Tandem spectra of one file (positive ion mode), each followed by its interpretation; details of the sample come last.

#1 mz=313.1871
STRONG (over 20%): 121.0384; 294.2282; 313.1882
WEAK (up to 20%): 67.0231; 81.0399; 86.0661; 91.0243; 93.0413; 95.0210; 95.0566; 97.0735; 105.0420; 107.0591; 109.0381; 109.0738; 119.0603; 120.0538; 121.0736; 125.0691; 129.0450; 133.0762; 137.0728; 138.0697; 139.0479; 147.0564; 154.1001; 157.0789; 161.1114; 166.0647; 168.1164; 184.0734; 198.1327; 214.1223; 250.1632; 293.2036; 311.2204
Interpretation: Small ions: 133.0762 C8H9N2+, 119.0603 C7H7N2+. Retention time: 3.7 min.

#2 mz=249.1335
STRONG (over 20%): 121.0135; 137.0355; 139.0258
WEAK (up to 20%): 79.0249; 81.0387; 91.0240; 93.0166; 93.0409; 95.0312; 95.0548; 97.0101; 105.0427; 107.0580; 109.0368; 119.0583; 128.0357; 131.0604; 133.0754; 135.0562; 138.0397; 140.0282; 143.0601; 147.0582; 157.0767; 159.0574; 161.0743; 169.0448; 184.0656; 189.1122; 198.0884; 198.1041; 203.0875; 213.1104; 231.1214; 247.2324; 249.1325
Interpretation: Mass differences fit H2O to 231.1214, C2H4O2 to 189.1122. Small ions: 143.0601 C9H7N2+, 133.0754 C8H9N2+, 131.0604 C8H7N2+. Retention time: 3.8 min.

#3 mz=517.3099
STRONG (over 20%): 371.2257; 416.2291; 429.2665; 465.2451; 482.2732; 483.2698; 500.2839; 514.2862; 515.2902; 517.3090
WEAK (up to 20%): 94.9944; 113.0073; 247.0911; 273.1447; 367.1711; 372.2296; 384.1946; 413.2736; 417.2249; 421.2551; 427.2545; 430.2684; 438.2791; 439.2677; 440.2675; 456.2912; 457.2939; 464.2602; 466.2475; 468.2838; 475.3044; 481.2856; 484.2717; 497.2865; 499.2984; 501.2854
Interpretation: Mass differences fit NH3 to 500.2839, H2O to 499.2984, H2O + NH3 to 482.2732. Retention time: 3.6 min.

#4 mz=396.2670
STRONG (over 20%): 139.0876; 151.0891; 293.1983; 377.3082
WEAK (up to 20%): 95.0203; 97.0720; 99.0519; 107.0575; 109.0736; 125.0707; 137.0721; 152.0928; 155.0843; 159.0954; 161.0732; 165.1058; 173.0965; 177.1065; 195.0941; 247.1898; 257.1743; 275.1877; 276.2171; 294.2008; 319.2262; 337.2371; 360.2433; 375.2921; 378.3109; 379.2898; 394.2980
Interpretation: Formula candidates: C22H39NO3P+ (score 0.13, explains 47%). Retention time: 3.9 min.

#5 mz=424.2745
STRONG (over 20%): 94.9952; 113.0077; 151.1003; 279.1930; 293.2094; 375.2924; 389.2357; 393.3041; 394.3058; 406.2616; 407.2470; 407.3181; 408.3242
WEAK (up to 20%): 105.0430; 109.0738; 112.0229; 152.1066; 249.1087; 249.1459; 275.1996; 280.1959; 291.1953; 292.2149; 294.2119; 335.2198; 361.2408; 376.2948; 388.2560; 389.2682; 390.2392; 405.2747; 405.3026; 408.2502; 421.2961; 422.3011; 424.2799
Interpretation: Mass differences fit NH3 to 407.2470, H2O to 406.2616, H2O + NH3 to 389.2357. Retention time: 4.0 min.

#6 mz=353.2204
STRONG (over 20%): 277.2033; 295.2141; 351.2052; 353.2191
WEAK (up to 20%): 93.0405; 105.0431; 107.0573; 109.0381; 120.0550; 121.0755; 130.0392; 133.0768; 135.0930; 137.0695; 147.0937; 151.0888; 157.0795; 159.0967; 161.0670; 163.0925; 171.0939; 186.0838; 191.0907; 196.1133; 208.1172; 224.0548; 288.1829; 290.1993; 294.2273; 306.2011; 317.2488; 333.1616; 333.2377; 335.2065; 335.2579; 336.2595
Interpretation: Ion formula probably C20H30N2NaO2+. This scan alone may not settle the call. Retention time: 3.9 min.

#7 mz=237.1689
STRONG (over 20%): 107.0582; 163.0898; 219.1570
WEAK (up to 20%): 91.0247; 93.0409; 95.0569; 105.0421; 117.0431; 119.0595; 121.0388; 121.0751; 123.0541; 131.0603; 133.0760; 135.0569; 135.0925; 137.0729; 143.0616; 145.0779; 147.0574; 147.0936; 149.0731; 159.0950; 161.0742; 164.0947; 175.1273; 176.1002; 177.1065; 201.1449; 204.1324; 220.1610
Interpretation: Mass differences fit H2O to 219.1570. Small ions: 121.0751 C7H9N2+. Retention time: 3.8 min.

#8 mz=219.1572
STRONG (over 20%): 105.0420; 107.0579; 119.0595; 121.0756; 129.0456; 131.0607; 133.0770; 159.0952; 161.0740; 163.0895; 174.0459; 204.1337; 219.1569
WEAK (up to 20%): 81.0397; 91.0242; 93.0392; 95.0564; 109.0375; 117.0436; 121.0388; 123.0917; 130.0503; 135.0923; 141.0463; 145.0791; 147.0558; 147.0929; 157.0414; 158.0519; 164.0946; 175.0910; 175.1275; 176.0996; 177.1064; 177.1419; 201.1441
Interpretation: Small ions: 123.0917 C7H11N2+. Retention time: 3.8 min.

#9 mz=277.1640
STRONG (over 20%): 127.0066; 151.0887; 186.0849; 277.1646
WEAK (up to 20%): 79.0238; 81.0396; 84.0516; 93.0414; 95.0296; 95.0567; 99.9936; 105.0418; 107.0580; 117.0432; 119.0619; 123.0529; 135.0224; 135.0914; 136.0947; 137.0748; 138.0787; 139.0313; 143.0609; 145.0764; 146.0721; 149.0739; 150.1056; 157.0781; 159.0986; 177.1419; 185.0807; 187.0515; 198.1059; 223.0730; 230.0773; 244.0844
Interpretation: Small ions: 135.0914 C8H11N2+. Retention time: 3.6 min.

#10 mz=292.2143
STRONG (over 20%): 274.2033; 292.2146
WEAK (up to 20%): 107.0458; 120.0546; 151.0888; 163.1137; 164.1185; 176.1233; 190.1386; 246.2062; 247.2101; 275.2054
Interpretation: Mass differences fit H2O to 274.2033. Retention time: 3.6 min.

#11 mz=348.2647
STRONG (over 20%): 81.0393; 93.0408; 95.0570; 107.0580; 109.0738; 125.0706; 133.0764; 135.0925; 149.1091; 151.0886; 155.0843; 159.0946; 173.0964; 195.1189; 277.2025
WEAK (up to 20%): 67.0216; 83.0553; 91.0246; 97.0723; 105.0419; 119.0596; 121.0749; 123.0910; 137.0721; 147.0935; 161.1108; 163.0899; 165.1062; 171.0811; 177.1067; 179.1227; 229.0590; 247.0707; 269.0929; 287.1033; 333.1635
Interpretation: Ion formula probably C20H34N3O2+. Another ion of the same compound would help confirm this. Much of the strong signal is not assigned to this ion. Retention time: 3.8 min.

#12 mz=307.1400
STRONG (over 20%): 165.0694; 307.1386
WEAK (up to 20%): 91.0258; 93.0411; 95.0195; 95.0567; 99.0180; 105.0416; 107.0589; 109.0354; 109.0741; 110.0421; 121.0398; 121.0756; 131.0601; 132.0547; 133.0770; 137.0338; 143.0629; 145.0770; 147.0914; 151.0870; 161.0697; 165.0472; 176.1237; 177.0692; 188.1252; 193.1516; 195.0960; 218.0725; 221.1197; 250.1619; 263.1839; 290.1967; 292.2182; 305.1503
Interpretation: Small ions: 151.0870 C8H11N2O+, 147.0914 C9H11N2+, 131.0601 C8H7N2+, 121.0756 C7H9N2+. Retention time: 3.8 min.

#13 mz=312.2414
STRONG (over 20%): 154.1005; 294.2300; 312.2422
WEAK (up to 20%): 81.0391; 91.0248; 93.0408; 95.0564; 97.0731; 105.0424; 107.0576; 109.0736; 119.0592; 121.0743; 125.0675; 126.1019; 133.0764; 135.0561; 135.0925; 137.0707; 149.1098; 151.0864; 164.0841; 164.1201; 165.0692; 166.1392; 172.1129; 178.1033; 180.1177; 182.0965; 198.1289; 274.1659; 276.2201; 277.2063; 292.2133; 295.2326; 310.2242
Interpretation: Mass differences fit H2O to 294.2300, 2 H2O to 276.2201. Small ions: 133.0764 C8H9N2+, 126.1019 C6H12N3+. Retention time: 3.6 min.

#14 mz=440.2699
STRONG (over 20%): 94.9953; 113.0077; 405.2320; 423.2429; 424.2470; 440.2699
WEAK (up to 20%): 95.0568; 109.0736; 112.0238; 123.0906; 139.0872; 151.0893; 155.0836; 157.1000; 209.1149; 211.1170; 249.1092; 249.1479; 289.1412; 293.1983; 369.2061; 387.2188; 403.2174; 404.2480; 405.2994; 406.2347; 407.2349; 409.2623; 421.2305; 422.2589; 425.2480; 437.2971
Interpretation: Mass differences fit NH3 to 423.2429, H2O to 422.2589, H2O + NH3 to 405.2320. Formula candidates: C20H42NO7S+ (score 0.54, explains 66%). Under C20H42NO7S+: fragments: 423.2429 C20H39O7S+, 422.2589 C20H40NO6S+, 405.2320 C20H37O6S+, 404.2480 C20H38NO5S+, 387.2188 C20H35O5S+, 113.0077 CH5O6+, 94.9953 C5H3S+. Retention time: 3.6 min.

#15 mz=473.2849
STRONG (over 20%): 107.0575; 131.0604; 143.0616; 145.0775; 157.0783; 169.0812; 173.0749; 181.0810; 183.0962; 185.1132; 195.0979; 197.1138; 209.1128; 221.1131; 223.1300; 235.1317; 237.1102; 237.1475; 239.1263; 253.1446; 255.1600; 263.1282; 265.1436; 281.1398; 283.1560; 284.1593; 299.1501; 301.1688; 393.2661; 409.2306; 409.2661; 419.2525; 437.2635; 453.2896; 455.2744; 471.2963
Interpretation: Possibly a dimer of the ion at 237.1475. Mass differences fit H2O to 455.2744, 2 H2O to 437.2635, 3 H2O to 419.2525, CH2O2 + H2O to 409.2661. Small ions: 131.0604 C8H7N2+. Retention time: 3.6 min.

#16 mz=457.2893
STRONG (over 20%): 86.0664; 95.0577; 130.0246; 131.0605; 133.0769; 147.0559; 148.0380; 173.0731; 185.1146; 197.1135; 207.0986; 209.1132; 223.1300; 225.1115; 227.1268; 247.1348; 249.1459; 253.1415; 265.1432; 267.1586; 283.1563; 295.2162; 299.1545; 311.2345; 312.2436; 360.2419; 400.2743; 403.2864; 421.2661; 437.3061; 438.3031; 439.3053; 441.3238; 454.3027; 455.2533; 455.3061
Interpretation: Mass differences fit 2 H2O to 421.2661. Small ions: 131.0605 C8H7N2+. Retention time: 3.5 min.

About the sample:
Species: Clitocybe odora
MS platform: impact HD
Setting: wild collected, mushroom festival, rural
Material: mushroom fruiting body tissue
Extract: methanol
Study: Mount Pisgah Mushrooms 2019 Samples
